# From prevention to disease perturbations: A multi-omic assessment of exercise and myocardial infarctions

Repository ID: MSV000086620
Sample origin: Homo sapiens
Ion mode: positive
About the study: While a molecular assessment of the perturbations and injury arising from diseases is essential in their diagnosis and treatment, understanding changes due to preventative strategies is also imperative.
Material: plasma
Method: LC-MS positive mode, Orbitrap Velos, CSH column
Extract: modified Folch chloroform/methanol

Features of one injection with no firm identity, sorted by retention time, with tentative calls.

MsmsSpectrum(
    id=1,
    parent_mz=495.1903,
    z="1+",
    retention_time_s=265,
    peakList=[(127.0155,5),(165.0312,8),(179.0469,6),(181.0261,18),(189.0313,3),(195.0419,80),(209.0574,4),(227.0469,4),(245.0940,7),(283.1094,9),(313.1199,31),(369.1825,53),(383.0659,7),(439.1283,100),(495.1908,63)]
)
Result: Losses from the precursor: C4H8 to 439.1283. Tentative formulas, best first: C21H37O9P2+, score 0.82. Top candidate: [M+H]+ of C21H36O9P2. Assuming C21H37O9P2+: assigned ions: 439.1283 C17H29O9P2+, 383.0659 C13H21O9P2+, 369.1825 C19H30O5P+, 313.1199 C15H22O5P+, 283.1094 C14H20O4P+, 245.0940 C11H18O4P+, 209.0574 C7H14O5P+, 195.0419 C6H12O5P+, 181.0261 C5H10O5P+, 179.0469 C6H12O4P+, 165.0312 C5H10O4P+, 127.0155 C2H8O4P+. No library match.

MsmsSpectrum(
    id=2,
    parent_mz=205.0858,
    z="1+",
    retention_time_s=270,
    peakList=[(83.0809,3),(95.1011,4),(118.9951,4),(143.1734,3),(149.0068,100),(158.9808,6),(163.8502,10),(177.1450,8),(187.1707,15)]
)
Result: Composition C12H13O3+; not identified further. A better scan would help confirm this. Much of the strong signal is not assigned to this ion.

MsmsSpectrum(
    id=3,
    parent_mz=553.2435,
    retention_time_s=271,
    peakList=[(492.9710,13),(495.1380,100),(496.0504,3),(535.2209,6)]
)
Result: Tentative composition C32H33N4O5+. Much of the strong signal is not assigned to this ion.

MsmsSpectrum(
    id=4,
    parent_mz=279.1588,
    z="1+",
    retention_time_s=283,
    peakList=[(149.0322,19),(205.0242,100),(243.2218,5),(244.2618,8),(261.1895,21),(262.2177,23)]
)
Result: Composition C16H23O4+; not identified further. A better scan would help confirm this. Much of the strong signal is not assigned to this ion.

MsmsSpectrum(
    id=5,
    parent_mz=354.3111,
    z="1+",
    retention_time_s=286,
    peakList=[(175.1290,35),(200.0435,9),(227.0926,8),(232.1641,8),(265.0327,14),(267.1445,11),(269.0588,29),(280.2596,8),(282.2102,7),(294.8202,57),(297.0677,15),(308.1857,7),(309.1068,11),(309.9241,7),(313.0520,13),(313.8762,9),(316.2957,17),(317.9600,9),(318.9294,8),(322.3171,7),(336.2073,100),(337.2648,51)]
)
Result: Reads as siloxane background ion. A better scan would help confirm this.

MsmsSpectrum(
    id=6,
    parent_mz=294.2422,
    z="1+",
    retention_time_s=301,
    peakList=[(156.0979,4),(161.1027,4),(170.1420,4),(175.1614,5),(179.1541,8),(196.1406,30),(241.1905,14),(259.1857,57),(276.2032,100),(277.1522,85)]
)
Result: Tentative composition C18H32NO2+. A better scan would help confirm this. Much of the strong signal is not assigned to this ion.

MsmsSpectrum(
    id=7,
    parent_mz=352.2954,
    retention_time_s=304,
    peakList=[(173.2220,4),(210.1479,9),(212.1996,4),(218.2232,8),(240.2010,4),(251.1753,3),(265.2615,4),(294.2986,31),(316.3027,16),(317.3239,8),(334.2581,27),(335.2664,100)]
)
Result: Tentative composition C20H38N3O2+.

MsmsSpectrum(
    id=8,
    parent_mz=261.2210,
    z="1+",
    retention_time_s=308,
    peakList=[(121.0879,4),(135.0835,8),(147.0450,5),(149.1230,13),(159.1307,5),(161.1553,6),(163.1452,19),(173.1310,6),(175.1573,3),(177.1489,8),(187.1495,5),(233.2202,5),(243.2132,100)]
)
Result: Tentative composition C18H29O+.

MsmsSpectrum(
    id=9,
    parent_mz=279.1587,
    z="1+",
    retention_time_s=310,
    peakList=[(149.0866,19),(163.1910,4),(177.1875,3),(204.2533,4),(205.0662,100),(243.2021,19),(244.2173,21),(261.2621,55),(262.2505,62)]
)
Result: Composition C16H23O4+; not identified further. A better scan would help confirm this. Much of the strong signal is not assigned to this ion.

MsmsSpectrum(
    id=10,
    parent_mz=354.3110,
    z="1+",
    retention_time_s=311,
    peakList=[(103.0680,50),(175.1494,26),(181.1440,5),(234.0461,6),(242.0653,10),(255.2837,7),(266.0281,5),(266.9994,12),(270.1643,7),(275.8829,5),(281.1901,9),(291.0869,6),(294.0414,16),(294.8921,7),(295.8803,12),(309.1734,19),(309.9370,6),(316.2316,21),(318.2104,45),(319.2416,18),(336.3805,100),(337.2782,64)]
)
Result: Reads as siloxane background ion. A better scan would help confirm this.

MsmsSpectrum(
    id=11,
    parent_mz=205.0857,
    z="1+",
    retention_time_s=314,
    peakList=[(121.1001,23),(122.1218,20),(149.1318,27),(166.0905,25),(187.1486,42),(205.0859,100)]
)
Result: Tentative composition C12H13O3+. A better scan would help confirm this.

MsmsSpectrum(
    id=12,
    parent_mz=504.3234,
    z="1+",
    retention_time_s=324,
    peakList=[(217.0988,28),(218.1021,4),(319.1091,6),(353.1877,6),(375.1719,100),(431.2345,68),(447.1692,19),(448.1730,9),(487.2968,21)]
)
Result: Tentative composition C29H47NO4P+.
Peak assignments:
- 217.0988 C10H18O3P+
- 319.1091 C17H20O4P+ (loss of C12H27N)
- 353.1877 C19H30O4P+ (loss of C10H17N)
- 375.1719 C21H28O4P+ (loss of C8H19N)
- 431.2345 C25H36O4P+ (loss of C4H11N)
- 487.2968 C29H44O4P+ (loss of NH3)
Chance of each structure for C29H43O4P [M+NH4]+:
- CC(C)(C)c1cc2c(c(C(C)(C)C)c1)OP(=O)(O)Oc1c(cc(C(C)(C)C)cc1C(C)(C)C)C2 (47%)
- other (53%)

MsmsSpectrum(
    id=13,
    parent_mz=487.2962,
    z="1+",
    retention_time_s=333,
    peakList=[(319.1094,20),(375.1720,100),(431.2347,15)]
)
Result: Tentatively CC(C)(C)c1cc2c(c(C(C)(C)C)c1)OP(=O)(O)Oc1c(cc(C(C)(C)C)cc1C(C)(C)C)C2 (C29H43O4P, [M+H]+). Class: Organic phosphoric acids and derivatives.
Peak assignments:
- 319.1094 C17H20O4P+ (loss of C12H24)
- 375.1720 C21H28O4P+ (loss of C8H16)
- 431.2347 C25H36O4P+ (loss of C4H8)
Chance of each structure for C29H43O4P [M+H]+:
- CC(C)(C)c1cc2c(c(C(C)(C)C)c1)OP(=O)(O)Oc1c(cc(C(C)(C)C)cc1C(C)(C)C)C2 (54%)
- CC(C)(C)c1ccc2c(C(C)(C)C)c1Cc1c(C(C)(C)C)ccc(c1C(C)(C)C)OP(=O)(O)O2 (4%)
- COP1(=O)Oc2c(cc(C(C)(C)C)cc2C(C)(C)C)-c2cc(C(C)(C)C)cc(C(C)(C)C)c2O1 (4%)
- CC(C)(C)c1cc2c(c(C(C)(C)C)c1)Cc1c(cc(C(C)(C)C)cc1C(C)(C)C)OP(=O)(O)O2 (4%)
- other (34%)

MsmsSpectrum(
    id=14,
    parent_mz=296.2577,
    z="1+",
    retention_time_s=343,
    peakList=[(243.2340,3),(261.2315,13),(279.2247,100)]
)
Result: Tentative composition C18H34NO2+. A better scan would help confirm this. Much of the strong signal is not assigned to this ion.

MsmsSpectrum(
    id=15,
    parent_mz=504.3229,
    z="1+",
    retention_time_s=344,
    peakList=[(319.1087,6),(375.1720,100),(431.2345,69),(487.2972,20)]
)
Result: Tentative composition C29H47NO4P+.
Peak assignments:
- 319.1087 C17H20O4P+ (loss of C12H27N)
- 375.1720 C21H28O4P+ (loss of C8H19N)
- 431.2345 C25H36O4P+ (loss of C4H11N)
- 487.2972 C29H44O4P+ (loss of NH3)
Chance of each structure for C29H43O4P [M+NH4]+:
- CC(C)(C)c1cc2c(c(C(C)(C)C)c1)OP(=O)(O)Oc1c(cc(C(C)(C)C)cc1C(C)(C)C)C2 (47%)
- other (53%)
